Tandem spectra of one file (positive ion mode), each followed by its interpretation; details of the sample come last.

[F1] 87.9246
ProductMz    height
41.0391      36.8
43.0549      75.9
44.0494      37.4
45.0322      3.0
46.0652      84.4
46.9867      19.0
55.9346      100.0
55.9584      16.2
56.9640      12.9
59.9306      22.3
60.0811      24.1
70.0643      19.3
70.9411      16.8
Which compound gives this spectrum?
Precursor loses CO to 59.9306.

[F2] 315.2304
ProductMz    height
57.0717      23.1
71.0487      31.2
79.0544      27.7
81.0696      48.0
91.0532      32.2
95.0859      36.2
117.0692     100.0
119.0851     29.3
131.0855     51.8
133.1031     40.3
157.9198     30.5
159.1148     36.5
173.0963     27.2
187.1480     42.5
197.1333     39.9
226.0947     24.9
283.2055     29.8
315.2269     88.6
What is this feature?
Low-mass fragments fit 131.0855 C10H11+, 119.0851 C9H11+, 117.0692 C9H9+, 95.0859 C7H11+, 81.0696 C6H9+, 79.0544 C6H7+.

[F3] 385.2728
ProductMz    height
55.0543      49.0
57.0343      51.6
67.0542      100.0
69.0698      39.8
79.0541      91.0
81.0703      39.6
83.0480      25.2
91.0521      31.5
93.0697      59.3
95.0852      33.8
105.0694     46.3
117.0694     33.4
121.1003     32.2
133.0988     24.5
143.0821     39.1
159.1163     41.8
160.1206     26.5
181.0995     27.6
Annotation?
Ion formula probably C25H37O3+.
Assigned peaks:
  159.1163 C12H15+
  121.1003 C9H13+
  117.0694 C9H9+
  105.0694 C8H9+
  95.0852 C7H11+
  93.0697 C7H9+
  83.0480 C5H7O+
  81.0703 C6H9+
  79.0541 C6H7+
  69.0698 C5H9+
  67.0542 C5H7+
  57.0343 C3H5O+
  55.0543 C4H7+

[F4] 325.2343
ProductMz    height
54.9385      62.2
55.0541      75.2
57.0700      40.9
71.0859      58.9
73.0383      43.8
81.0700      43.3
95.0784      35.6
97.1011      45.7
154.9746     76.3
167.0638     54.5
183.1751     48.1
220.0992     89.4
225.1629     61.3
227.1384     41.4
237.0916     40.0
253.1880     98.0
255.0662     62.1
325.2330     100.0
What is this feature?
Low-mass fragments fit 97.1011 C7H13+, 81.0700 C6H9+, 71.0859 C5H11+, 57.0700 C4H9+, 55.0541 C4H7+.

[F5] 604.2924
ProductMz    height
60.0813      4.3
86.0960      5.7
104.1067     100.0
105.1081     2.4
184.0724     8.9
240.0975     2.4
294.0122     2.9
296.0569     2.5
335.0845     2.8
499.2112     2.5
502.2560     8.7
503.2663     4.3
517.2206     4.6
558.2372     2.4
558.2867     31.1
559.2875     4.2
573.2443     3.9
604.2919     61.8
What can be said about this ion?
Precursor loses CH2O2 to 558.2867. Low-mass fragments fit 104.1067 C5H14NO+, 86.0960 C5H12N+. Possible markers: 104.1067 (choline).

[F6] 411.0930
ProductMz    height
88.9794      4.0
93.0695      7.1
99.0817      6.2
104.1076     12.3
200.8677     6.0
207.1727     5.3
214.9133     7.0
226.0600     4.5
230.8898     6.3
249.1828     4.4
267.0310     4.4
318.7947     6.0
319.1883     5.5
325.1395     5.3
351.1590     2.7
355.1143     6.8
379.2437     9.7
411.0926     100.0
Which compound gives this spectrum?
Low-mass fragments fit 104.1076 C5H14NO+, 93.0695 C7H9+. Possible markers: 104.1076 (choline).

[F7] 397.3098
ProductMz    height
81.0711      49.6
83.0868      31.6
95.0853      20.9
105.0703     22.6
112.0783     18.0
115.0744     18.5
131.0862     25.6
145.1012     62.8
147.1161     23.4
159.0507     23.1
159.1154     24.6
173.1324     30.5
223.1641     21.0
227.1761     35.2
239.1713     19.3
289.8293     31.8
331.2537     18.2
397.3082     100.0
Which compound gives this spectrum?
Ion formula probably C27H41O2+.

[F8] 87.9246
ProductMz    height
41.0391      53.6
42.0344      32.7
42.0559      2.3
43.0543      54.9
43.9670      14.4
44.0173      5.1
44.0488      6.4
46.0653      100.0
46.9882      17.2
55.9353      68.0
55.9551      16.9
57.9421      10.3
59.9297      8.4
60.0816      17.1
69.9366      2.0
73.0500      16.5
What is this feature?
No annotation.

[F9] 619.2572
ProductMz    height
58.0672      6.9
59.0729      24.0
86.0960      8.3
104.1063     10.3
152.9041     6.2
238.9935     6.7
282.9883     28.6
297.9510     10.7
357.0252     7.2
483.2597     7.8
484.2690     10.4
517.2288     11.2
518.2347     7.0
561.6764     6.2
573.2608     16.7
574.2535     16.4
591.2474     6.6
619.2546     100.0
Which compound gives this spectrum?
Low-mass fragments fit 104.1063 C5H14NO+, 86.0960 C5H12N+. Possible markers: 104.1063 (choline), 86.0960 (leucine or isoleucine immonium).

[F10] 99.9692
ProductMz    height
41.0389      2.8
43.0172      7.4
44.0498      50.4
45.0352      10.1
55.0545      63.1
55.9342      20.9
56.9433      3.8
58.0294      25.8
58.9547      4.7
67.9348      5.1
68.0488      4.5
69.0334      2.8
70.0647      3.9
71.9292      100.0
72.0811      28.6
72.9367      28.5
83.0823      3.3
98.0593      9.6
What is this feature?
No confident match or formula.

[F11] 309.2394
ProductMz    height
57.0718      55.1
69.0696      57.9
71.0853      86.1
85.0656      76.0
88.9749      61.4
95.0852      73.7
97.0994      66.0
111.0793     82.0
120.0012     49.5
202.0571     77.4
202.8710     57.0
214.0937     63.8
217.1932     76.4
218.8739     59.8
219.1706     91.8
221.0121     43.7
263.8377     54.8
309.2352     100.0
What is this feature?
Low-mass fragments fit 95.0852 C7H11+, 85.0656 C5H9O+, 71.0853 C5H11+, 69.0696 C5H9+.

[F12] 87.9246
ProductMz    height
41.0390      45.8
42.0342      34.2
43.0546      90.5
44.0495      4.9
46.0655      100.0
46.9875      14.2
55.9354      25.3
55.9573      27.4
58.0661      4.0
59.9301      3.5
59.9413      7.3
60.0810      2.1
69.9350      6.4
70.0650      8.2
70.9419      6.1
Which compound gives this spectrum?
Unassigned.

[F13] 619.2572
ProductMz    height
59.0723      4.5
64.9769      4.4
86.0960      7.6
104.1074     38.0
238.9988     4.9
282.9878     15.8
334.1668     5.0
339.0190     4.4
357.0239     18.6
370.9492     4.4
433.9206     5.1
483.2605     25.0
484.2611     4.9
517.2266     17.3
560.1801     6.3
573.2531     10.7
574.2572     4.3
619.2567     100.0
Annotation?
Precursor loses CH2O2 to 573.2531. Low-mass fragments fit 104.1074 C5H14NO+, 86.0960 C5H12N+. Possible markers: 104.1074 (choline), 86.0960 (leucine or isoleucine immonium).

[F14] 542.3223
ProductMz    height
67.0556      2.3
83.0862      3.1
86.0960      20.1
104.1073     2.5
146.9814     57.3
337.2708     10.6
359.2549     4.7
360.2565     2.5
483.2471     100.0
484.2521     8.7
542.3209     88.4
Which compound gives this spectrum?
C26H50NNaO7P+; most likely C26H50NO7P as [M+Na]+. No structure assigned. Likely class: Glycerophospholipids.
Assigned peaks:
  542.3209 precursor
  483.2471 C23H41NaO7P+ loss of C3H9N
  146.9814 C2H5NaO4P+
  86.0960 C5H12N+

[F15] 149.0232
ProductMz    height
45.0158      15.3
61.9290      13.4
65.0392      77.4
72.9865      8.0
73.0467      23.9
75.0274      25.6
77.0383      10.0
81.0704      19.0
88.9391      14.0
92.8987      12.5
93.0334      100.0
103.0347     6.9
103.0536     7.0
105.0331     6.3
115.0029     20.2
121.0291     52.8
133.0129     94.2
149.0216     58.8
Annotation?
The ion is C8H5O3+.

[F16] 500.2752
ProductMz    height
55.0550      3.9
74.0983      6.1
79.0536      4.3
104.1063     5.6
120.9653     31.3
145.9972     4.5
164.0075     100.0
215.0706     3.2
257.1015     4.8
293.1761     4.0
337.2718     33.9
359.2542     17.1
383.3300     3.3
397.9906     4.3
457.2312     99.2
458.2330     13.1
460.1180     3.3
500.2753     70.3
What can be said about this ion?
Probably LPE 18:2, C23H44NO7P, as [M+Na]+.
Assigned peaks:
  500.2753 precursor
  457.2312 C21H39NaO7P+ loss of C2H5N
  359.2542 C21H36NaO3+
  164.0075 C2H8NNaO4P+
  145.9972 C2H6NNaO3P+
  104.1063 C5H14NO+
  79.0536 C6H7+

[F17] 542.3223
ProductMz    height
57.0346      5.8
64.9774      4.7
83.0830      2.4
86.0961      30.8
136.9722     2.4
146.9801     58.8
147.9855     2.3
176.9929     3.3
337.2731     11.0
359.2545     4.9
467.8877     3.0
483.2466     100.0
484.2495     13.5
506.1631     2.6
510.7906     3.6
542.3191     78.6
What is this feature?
C26H50NNaO7P+; most likely C26H50NO7P as [M+Na]+. No structure assigned. Likely class: Glycerophospholipids.
Assigned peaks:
  542.3191 precursor
  483.2466 C23H41NaO7P+ loss of C3H9N
  359.2545 C21H36NaO3+
  337.2731 C21H37O3+
  86.0961 C5H12N+

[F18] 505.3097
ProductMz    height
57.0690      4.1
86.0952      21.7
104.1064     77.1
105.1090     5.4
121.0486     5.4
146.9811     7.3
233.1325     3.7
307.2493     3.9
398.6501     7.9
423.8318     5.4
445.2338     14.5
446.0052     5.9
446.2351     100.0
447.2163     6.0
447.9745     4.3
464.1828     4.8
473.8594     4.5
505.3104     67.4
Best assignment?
Precursor loses C3H9N to 446.2351. Low-mass fragments fit 104.1064 C5H14NO+, 86.0952 C5H12N+. Possible markers: 104.1064 (choline), 86.0952 (leucine or isoleucine immonium). Ranked ion formulas (unconfirmed): C28H45N2O4S+, score 0.10.

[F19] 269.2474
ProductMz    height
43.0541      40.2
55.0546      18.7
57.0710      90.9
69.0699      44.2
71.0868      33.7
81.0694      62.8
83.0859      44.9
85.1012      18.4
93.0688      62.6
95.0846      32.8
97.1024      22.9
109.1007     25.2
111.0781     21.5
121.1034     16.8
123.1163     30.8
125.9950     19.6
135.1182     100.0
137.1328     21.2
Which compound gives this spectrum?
The ion is C17H33O2+.
Assigned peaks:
  137.1328 C10H17+
  123.1163 C9H15+
  109.1007 C8H13+
  95.0846 C7H11+
  93.0688 C7H9+
  85.1012 C6H13+
  83.0859 C6H11+
  81.0694 C6H9+
  69.0699 C5H9+
  55.0546 C4H7+
  43.0541 C3H7+

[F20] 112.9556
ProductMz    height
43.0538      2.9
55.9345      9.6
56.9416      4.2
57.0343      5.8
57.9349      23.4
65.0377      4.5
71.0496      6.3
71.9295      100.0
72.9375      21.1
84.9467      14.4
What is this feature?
Likely inorganic or metal-containing ion.

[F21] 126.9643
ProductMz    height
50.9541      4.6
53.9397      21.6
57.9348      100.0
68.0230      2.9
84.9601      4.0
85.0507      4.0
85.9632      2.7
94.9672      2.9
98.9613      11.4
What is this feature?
Likely inorganic or metal-containing ion.

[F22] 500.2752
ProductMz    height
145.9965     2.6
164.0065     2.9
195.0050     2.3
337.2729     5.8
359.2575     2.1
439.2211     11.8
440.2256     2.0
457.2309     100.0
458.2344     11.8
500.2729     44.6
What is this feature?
Tentatively the lipid LPE 18:2 (C23H44NO7P, [M+Na]+).
Assigned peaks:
  500.2729 precursor
  457.2309 C21H39NaO7P+ loss of C2H5N
  439.2211 C21H37NaO6P+ loss of C2H7NO
  337.2729 C21H37O3+

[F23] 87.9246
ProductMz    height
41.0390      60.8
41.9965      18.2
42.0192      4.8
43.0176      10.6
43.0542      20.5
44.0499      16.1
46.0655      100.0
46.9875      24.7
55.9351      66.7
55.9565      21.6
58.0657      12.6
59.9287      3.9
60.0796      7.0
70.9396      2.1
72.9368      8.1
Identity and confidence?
Unassigned.

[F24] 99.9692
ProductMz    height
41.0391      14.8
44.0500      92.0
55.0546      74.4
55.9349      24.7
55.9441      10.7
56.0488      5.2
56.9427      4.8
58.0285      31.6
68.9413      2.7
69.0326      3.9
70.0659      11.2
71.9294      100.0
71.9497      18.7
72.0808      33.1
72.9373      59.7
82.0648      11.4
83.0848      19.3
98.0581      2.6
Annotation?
Unassigned.

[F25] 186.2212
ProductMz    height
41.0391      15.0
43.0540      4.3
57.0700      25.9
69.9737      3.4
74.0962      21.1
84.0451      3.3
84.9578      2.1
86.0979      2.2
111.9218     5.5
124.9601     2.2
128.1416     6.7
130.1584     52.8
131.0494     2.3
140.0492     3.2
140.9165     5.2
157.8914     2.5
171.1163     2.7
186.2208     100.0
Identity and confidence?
Ion formula probably C12H28N+. The call may need more than this one scan.
Assigned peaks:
  186.2208 precursor
  130.1584 C8H20N+ loss of C4H8
  74.0962 C4H12N+
  57.0700 C4H9+
  43.0540 C3H7+
  41.0391 C3H5+

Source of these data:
Source: Homo sapiens
Mass spectrometer: 6545 Q-TOF LC/MS
Dataset: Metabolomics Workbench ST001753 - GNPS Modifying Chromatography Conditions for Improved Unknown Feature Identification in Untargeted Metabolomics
